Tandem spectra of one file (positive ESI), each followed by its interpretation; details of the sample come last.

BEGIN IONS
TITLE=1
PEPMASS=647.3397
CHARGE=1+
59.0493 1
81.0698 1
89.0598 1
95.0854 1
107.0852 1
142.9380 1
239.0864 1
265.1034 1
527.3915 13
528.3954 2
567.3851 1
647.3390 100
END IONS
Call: Fragments with one fitting formula: 95.0854 C7H11+, 89.0598 C4H9O2+, 81.0698 C6H9+, 59.0493 C3H7O+. Eluted at 462 s.

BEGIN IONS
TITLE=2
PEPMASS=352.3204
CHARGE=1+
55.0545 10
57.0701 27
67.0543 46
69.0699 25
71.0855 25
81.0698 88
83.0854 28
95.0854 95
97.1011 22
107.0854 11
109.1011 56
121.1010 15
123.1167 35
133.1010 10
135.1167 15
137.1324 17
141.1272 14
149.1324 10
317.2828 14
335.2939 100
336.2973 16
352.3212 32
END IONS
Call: A weak lead: FA 22:3, C22H38O2, [M+NH4]+. Confidence 0.51. Eluted at 461 s.
Peak formulas, by exact mass: 352.3212 precursor; 335.2939 C22H39O2+ (NH3 lost); 317.2828 C22H37O+ (H2O + NH3 lost); 149.1324 C11H17+; 141.1272 C9H17O+; 137.1324 C10H17+; 135.1167 C10H15+; 133.1010 C10H13+; 123.1167 C9H15+; 121.1010 C9H13+; 109.1011 C8H13+; 107.0854 C8H11+; 97.1011 C7H13+; 95.0854 C7H11+; 83.0854 C6H11+; 81.0698 C6H9+; 71.0855 C5H11+; 69.0699 C5H9+; 67.0543 C5H7+; 57.0701 C4H9+; 55.0545 C4H7+

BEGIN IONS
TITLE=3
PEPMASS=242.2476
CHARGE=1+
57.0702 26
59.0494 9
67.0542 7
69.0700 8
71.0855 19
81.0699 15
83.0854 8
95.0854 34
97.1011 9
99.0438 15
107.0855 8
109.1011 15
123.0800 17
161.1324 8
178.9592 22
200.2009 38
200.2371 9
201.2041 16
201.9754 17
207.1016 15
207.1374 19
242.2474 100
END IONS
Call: Ion C15H32NO+, likely [M+H]+ of C15H31NO; structure open. Confidence 0.82. Eluted at 461 s.
Peak formulas, by exact mass: 242.2474 precursor; 200.2371 C13H30N+ (C2H2O lost); 200.2009 C12H26NO+ (C3H6 lost); 109.1011 C8H13+; 107.0855 C8H11+; 97.1011 C7H13+; 95.0854 C7H11+; 83.0854 C6H11+; 81.0699 C6H9+; 71.0855 C5H11+; 69.0700 C5H9+; 67.0542 C5H7+; 59.0494 C3H7O+; 57.0702 C4H9+

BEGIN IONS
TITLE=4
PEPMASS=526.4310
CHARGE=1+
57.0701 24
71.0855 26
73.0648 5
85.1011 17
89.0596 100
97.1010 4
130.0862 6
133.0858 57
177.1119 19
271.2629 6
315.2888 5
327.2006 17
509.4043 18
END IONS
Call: Tentatively CCCCCCCCCCCCCOCCOCCOCCOCCOCCOCCOCCO or a related isomer (C27H56O8, [M+NH4]+). Likely class: Organooxygen compounds. Confidence 0.68. Eluted at 462 s.
Chance of each structure for C27H56O8 [M+NH4]+: CCCCCCCCCCCCCOCCOCCOCCOCCOCCOCCOCCO: 68%; CC(C)CCCCCCCCCCOCCOCCOCCOCCOCCOCCOCCO: 4%; something else: 28%
Peak formulas, by exact mass: 509.4043 C27H57O8+ (NH3 lost); 327.2006 C14H31O8+; 271.2629 C17H35O2+; 97.1010 C7H13+; 85.1011 C6H13+; 73.0648 C4H9O+; 71.0855 C5H11+; 57.0701 C4H9+

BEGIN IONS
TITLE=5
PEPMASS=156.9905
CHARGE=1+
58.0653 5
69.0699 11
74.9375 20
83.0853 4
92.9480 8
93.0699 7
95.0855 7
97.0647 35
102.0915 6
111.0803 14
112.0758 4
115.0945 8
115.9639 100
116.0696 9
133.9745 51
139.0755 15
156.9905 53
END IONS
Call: Reads as inorganic or metal-containing ion. A better scan would help confirm this. Confidence 0.78. Eluted at 459 s.

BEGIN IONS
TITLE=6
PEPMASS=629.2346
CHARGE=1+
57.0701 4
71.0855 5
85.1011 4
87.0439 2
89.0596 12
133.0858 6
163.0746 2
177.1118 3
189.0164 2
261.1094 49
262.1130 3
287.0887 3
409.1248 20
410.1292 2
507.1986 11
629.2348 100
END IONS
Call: Ion C34H38NaO10+, likely [M+Na]+ of C34H38O10; structure open. Confidence 0.82. Eluted at 462 s.
Peak formulas, by exact mass: 629.2348 precursor; 507.1986 C27H32NaO8+; 409.1248 C21H22NaO7+; 287.0887 C14H16NaO5+; 261.1094 C13H18NaO4+; 189.0164 C8H6NaO4+; 163.0746 C10H11O2+; 87.0439 C4H7O2+; 85.1011 C6H13+; 71.0855 C5H11+; 57.0701 C4H9+

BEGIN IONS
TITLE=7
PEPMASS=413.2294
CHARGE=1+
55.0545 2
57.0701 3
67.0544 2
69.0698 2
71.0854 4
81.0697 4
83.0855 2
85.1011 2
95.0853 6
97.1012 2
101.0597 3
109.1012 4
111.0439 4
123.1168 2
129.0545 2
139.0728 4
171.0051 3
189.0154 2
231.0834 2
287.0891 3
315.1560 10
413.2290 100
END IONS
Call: Ion C23H34NaO5+, likely [M+Na]+ of C23H34O5; structure open. Confidence 0.77. Eluted at 457 s.
Peak formulas, by exact mass: 413.2290 precursor; 315.1560 C17H24NaO4+ (C6H10O lost); 287.0891 C14H16NaO5+; 189.0154 C8H6NaO4+; 139.0728 C6H12NaO2+; 129.0545 C6H9O3+; 123.1168 C9H15+; 111.0439 C6H7O2+; 109.1012 C8H13+; 101.0597 C5H9O2+; 97.1012 C7H13+; 95.0853 C7H11+; 85.1011 C6H13+; 83.0855 C6H11+; 81.0697 C6H9+; 71.0854 C5H11+; 69.0698 C5H9+; 67.0544 C5H7+; 57.0701 C4H9+; 55.0545 C4H7+

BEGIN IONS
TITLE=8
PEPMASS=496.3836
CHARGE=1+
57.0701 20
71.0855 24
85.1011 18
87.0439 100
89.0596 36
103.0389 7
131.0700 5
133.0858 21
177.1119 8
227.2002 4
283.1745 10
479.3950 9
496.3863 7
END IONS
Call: Tentatively CCCCCCCCCCCCCOCCOCCOCCOCCOCCOCC(=O)O or a related isomer (C25H50O8, [M+NH4]+). Confidence 0.54. Eluted at 457 s.
Chance of each structure for C25H50O8 [M+NH4]+: CCCCCCCCCCCCCOCCOCCOCCOCCOCCOCC(=O)O: 54%; something else: 46%
Peak formulas, by exact mass: 496.3863 precursor; 283.1745 C12H27O7+; 227.2002 C14H27O2+; 177.1119 C8H17O4+; 133.0858 C6H13O3+; 131.0700 C6H11O3+; 103.0389 C4H7O3+; 89.0596 C4H9O2+; 87.0439 C4H7O2+; 85.1011 C6H13+; 71.0855 C5H11+; 57.0701 C4H9+

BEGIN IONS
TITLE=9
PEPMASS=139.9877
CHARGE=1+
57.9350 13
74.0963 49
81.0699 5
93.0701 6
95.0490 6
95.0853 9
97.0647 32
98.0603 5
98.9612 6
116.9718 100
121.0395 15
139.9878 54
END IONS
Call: Reads as inorganic or metal-containing ion. A better scan would help confirm this. Confidence 0.78. Eluted at 462 s.

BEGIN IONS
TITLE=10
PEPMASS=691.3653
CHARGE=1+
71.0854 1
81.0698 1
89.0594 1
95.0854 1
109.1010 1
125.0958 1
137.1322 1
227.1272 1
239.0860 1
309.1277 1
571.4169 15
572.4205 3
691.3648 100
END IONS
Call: Fragments with one fitting formula: 95.0854 C7H11+, 89.0594 C4H9O2+. Eluted at 464 s.

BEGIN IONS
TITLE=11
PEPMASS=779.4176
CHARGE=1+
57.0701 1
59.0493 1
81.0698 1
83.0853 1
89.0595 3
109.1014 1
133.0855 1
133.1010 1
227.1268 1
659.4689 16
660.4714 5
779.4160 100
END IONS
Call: Fragments with one fitting formula: 133.1010 C10H13+, 133.0855 C6H13O3+, 109.1014 C8H13+, 89.0595 C4H9O2+, 83.0853 C6H11+, 81.0698 C6H9+, 59.0493 C3H7O+, 57.0701 C4H9+. Eluted at 467 s.

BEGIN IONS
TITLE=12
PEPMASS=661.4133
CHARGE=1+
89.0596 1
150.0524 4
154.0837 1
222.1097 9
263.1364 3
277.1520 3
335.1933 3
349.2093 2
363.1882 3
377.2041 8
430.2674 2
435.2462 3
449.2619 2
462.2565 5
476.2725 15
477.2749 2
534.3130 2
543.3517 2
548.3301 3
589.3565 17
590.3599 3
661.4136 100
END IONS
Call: Ion C33H58N4NaO8+, likely [M+Na]+ of C33H58N4O8; structure open. Confidence 0.86. Eluted at 460 s.
Chance of each structure for C33H58N4O8 [M+Na]+: Sporidesmolide-I, CC(C)CC1N=C(O)C(C(C)C)N=C(O)C(C(C)C)OC(=O)C(CC(C)C)N(C)C(=O)C(C(C)C)N=C(O)C(C(C)C)OC1=O: 16%; CC(C)CC1NC(=O)C(C(C)C)NC(=O)CC(C)COC(=O)C(CC(C)C)N(C)C(=O)C(C(C)C)NC(=O)C(C(C)C)OC1=O: 14%; something else: 70%
Peak formulas, by exact mass: 661.4136 precursor; 589.3565 C29H50N4NaO7+ (C4H8O lost); 548.3301 C27H47N3NaO7+; 543.3517 C28H48N4NaO5+; 534.3130 C26H45N3NaO7+; 476.2725 C23H39N3NaO6+; 462.2565 C22H37N3NaO6+; 449.2619 C22H38N2NaO6+; 435.2462 C21H36N2NaO6+; 430.2674 C22H37N3NaO4+; 377.2041 C18H30N2NaO5+; 363.1882 C17H28N2NaO5+; 349.2093 C17H30N2NaO4+; 335.1933 C16H28N2NaO4+; 277.1520 C13H22N2NaO3+; 263.1364 C12H20N2NaO3+; 222.1097 C10H17NNaO3+; 154.0837 C6H13NNaO2+; 150.0524 C6H9NNaO2+

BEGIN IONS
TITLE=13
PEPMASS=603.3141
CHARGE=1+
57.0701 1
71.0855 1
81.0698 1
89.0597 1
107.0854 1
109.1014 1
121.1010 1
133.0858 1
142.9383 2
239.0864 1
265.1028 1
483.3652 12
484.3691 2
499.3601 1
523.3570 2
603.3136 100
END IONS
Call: Precursor loses SO3 to 523.3570. Fragments with one fitting formula: 109.1014 C8H13+, 89.0597 C4H9O2+, 71.0855 C5H11+. Eluted at 463 s.

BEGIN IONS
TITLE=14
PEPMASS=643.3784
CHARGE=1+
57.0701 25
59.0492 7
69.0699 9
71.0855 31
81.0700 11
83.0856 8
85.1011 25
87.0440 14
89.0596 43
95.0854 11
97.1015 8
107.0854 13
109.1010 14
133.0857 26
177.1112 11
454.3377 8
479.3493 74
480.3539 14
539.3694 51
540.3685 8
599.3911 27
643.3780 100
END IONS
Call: Tentatively C=C(C)C(O)CCC(C)(O)C1(O)CCC2(C)C1C(OC(C)=O)CC1C3(C)CCC(OC(=O)CC(=O)O)C(C)(C)C3CCC12C or a related isomer (C35H56O9, [M+Na]+). Another ion of the same compound would help confirm this. Confidence 0.57. Eluted at 466 s.
Peak formulas, by exact mass: 643.3780 precursor; 599.3911 C34H56NaO7+ (CO2 lost); 539.3694 C32H52NaO5+; 479.3493 C30H48NaO3+; 109.1010 C8H13+; 107.0854 C8H11+; 97.1015 C7H13+; 95.0854 C7H11+; 87.0440 C4H7O2+; 85.1011 C6H13+; 83.0856 C6H11+; 81.0700 C6H9+; 71.0855 C5H11+; 69.0699 C5H9+; 59.0492 C3H7O+; 57.0701 C4H9+

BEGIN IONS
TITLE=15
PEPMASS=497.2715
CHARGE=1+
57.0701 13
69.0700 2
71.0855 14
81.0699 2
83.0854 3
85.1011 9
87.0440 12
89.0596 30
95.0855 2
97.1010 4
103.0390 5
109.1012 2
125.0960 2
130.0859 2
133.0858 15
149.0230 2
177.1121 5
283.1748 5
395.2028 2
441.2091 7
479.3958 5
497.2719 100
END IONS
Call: Ion C24H42NaO9+, likely [M+Na]+ of C24H42O9; structure open. A better scan would help confirm this. Confidence 0.86. Eluted at 461 s.
Peak formulas, by exact mass: 497.2719 precursor; 441.2091 C20H34NaO9+ (C4H8 lost); 395.2028 C19H32NaO7+; 283.1748 C12H27O7+; 177.1121 C8H17O4+; 149.0230 C8H5O3+; 133.0858 C6H13O3+; 125.0960 C8H13O+; 109.1012 C8H13+; 103.0390 C4H7O3+; 97.1010 C7H13+; 95.0855 C7H11+; 89.0596 C4H9O2+; 87.0440 C4H7O2+; 85.1011 C6H13+; 83.0854 C6H11+; 81.0699 C6H9+; 71.0855 C5H11+; 69.0700 C5H9+; 57.0701 C4H9+

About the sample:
Source given for the study: built environment
MS platform: Q Exactive
Setting: research building
Surface location: floor_office
Method: C18 positive ESI Q Exactive Plus
Material: cloth surface swab
Extract: 50% ethanol
Title: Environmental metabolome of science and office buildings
